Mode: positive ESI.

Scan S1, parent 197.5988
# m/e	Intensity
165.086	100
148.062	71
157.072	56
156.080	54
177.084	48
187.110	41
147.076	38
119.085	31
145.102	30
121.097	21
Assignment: Formula: undetermined. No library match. RT 6.3 min.

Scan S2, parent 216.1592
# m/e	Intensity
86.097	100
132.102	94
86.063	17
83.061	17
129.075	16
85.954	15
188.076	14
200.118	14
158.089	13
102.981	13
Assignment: Likely formula C11H21NO3 ([M+H]+, ion C11H22NO3+). Much of the strong signal is not assigned to this ion. RT 4.3 min.

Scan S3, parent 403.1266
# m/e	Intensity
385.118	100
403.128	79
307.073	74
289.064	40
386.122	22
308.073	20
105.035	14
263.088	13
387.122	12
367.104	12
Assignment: Neutral losses: H2O to 385.118, 2 H2O to 367.104. Formula: undetermined. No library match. RT 5.8 min.

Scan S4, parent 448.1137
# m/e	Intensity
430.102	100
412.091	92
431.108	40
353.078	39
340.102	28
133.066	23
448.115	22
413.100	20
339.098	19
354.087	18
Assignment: Neutral losses: H2O to 430.102, 2 H2O to 412.091. Ranked ion formulas (unconfirmed): C20H24ClNNaO7+, score 0.56; C23H18N3O7+, score 0.28; C21H23NO8P+, score 0.13. Top candidate: [M+Na]+ of C20H24ClNO7. Assuming C20H24ClNNaO7+: main product ions: 430.102 C20H22ClNNaO6+, 133.066 C9H9O+. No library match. RT 5.7 min.

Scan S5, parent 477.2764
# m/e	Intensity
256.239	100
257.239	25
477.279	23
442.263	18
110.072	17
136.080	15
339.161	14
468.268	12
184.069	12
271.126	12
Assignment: Formula: undetermined. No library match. RT 4.9 min.

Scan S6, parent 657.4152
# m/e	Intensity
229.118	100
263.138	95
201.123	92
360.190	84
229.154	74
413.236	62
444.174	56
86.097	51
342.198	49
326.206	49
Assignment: By mass alone: 86.097 C5H12N+. Possible markers: 86.097 (leucine or isoleucine immonium). Formula: undetermined. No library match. RT 4.3 min.

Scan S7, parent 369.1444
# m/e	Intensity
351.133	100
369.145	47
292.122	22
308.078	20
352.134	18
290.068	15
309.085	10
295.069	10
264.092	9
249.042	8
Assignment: Tentative composition C20H21N2O5+. (p = 0.61). RT 5.8 min.
Assigned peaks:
295.069 = C16H11N2O4+ (loss of C4H10O)
309.085 = C17H13N2O4+ (loss of C3H8O)
351.133 = C20H19N2O4+ (loss of H2O)
369.145 = precursor

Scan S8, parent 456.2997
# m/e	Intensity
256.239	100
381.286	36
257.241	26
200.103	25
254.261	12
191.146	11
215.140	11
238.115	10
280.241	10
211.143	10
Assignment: Formula: undetermined. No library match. RT 4.7 min.

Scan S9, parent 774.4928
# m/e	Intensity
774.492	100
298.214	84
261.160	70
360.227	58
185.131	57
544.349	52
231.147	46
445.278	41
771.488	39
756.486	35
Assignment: Neutral losses: H2O to 756.486. Formula: undetermined. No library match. RT 7.1 min.

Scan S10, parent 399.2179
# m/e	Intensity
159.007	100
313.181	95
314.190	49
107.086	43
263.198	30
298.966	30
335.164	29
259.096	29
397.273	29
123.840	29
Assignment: Tentative composition C24H31O5+. This scan alone may not settle the call. RT 7.5 min.

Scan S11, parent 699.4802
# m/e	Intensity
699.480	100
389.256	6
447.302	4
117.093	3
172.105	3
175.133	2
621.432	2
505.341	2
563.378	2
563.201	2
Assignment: Neutral losses: C6H6 to 621.432. By mass alone: 117.093 C6H13O2+. Formula: undetermined. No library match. RT 9.0 min.

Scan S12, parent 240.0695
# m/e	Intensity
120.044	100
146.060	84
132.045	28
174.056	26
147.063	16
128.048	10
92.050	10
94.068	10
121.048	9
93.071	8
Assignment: [M+H]+ of C11H13NO3S; best candidate, uncertain: Thiobutacin, CSC(CC(=O)c1ccccc1N)C(=O)O. (p = 0.65). RT 4.5 min.
Possible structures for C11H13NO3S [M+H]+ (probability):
Thiobutacin, CSC(CC(=O)c1ccccc1N)C(=O)O 0.65
4-anilino-2-methylsulfanyl-4-oxobutanoic acid, CSC(CC(=O)Nc1ccccc1)C(=O)O 0.06
not listed 0.29
Assigned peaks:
92.050 = C6H6N+
93.071 = C7H9+
120.044 = C7H6NO+
128.048 = C9H6N+
132.045 = C8H6NO+
146.060 = C9H8NO+ (loss of C2H6O2S)
174.056 = C10H8NO2+ (loss of CH6OS)

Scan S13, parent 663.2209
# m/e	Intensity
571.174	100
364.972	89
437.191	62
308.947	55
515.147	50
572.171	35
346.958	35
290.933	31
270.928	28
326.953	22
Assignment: Formula: undetermined. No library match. RT 6.0 min.

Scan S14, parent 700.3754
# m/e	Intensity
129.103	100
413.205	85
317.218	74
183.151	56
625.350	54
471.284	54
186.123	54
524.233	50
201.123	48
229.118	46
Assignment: Neutral losses: C2H5NO2 to 625.350. Formula: undetermined. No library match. RT 4.8 min.

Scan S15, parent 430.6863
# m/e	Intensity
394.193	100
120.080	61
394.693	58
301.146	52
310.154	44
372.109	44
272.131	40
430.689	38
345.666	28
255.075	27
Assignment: Formula: undetermined. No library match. RT 4.6 min.

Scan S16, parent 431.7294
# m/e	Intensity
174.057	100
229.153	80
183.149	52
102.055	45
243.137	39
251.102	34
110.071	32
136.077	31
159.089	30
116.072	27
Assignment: By mass alone: 116.072 C5H10NO2+, 102.055 C4H8NO2+. Formula: undetermined. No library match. RT 4.2 min.

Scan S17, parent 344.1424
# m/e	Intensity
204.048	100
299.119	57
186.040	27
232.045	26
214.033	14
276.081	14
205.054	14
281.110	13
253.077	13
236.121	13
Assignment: Neutral losses: CH3NO to 299.119, C5H8 to 276.081, C3H9NO2 to 253.077. Formula: undetermined. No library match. RT 5.5 min.

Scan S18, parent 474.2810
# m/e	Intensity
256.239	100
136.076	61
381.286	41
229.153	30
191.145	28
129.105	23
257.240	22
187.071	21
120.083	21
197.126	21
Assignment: Formula: undetermined. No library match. RT 4.5 min.

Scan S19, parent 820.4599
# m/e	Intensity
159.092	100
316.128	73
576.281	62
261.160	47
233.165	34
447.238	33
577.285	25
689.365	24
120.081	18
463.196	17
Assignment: Tentative composition C43H62N7O9+. (p = 0.58). RT 4.7 min.
Possible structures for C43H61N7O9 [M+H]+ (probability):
CCC(C)C(NC(=O)C(Cc1ccccc1)NC(=O)C(N)CC(C)C)C(=O)NC(CCC(=O)O)C(=O)NC(Cc1c[nH]c2ccccc12)C(=O)NC(CC(C)C)C(=O)O 0.14
CCC(C)C(NC(=O)C(N)Cc1ccccc1)C(=O)NC(CCC(=O)O)C(=O)NC(Cc1c[nH]c2ccccc12)C(=O)NC(CC(C)C)C(=O)NC(CC(C)C)C(=O)O 0.07
CCC(C)C(NC(=O)C(CC(C)C)NC(=O)C(Cc1c[nH]c2ccccc12)NC(=O)C(CCC(=O)O)NC(=O)C(CC(C)C)NC(=O)C(N)Cc1ccccc1)C(=O)O (in silico) 0.05
not listed 0.74
Assigned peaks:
120.081 = C8H10N+
159.092 = C10H11N2+
233.165 = C14H21N2O+
261.160 = C15H21N2O2+

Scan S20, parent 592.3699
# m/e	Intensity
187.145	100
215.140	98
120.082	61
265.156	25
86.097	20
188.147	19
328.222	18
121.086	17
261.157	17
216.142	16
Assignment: Tentative composition C30H50N5O7+. (p = 0.58). RT 4.8 min.
Possible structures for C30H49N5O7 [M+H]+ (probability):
CCC(C)C(NC(=O)C(N)C(C)O)C(=O)NC(CC(C)C)C(=O)NC(Cc1ccccc1)C(=O)NC(C(=O)O)C(C)C (in silico) 0.11
not listed 0.89
Assigned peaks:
86.097 = C5H12N+
120.082 = C8H10N+
187.145 = C9H19N2O2+
215.140 = C10H19N2O3+

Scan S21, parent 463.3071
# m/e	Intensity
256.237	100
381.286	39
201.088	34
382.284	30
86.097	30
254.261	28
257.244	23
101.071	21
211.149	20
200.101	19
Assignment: By mass alone: 101.071 C4H9N2O+, 86.097 C5H12N+. Possible markers: 86.097 (leucine or isoleucine immonium). Formula: undetermined. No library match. RT 4.9 min.

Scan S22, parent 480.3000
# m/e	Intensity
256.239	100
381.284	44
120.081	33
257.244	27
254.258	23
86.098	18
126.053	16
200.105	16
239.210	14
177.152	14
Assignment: By mass alone: 86.098 C5H12N+. Possible markers: 86.098 (leucine or isoleucine immonium). Formula: undetermined. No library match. RT 5.0 min.

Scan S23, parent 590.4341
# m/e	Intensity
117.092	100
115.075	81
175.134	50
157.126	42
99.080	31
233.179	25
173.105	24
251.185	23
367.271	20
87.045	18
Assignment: By mass alone: 87.045 C4H7O2+. Formula: undetermined. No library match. RT 8.3 min.

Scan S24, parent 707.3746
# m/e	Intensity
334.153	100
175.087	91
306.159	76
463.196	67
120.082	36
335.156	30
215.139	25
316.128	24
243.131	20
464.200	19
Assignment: Formula: undetermined. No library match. RT 4.4 min.

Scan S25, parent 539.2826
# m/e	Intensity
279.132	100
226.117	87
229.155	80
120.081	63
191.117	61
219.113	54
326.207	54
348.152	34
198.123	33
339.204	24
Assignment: Formula: undetermined. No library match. RT 4.3 min.

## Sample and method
Source given for the study: environmental samples
Mass spectrometer: maXis
Preparation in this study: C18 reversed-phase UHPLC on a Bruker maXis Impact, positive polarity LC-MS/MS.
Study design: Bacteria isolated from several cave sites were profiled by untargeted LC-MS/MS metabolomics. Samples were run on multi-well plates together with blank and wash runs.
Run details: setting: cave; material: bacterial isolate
Dataset: Cave Bacteria Metabolic Profiling
MassIVE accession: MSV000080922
